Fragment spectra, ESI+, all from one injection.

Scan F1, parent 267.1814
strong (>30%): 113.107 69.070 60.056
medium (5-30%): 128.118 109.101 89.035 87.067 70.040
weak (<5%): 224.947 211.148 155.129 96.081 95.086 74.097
Fragments with one fitting formula: 128.118 C6H14N3+, 113.107 C6H13N2+, 109.101 C8H13+, 70.040 C2H4N3+. RT 189 s.

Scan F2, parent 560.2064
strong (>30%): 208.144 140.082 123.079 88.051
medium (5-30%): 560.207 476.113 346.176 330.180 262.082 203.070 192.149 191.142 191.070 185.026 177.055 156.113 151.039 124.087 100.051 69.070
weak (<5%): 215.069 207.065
Fragments with one fitting formula: 156.113 C7H14N3O+, 151.039 C8H7O3+, 140.082 C6H10N3O+, 124.087 C6H10N3+, 100.051 C3H6N3O+, 69.070 C5H9+. RT 190 s.

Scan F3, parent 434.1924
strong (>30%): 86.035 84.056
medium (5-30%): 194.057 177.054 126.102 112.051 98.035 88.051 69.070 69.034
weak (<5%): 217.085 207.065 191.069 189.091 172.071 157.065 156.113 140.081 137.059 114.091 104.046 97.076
Fragments with one fitting formula: 126.102 C6H12N3+, 112.051 C4H6N3O+, 98.035 C3H4N3O+, 84.056 C3H6N3+, 69.070 C5H9+, 69.034 C4H5O+. RT 191 s.

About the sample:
Source: Euphorbiaceae
MS platform: Q-Exactive Plus
Preparation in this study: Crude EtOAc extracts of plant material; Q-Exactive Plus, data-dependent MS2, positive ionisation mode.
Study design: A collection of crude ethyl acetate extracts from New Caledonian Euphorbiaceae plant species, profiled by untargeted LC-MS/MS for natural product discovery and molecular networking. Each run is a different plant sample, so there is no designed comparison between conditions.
Extract: ethyl acetate
Material: plant crude extract
Method: Q-Exactive Plus, ddMS2, positive mode
Setting: New Caledonia
Project: New Caledonian Euphorbiaceae part1
Keywords: euphorbiaceae, new-caledonia
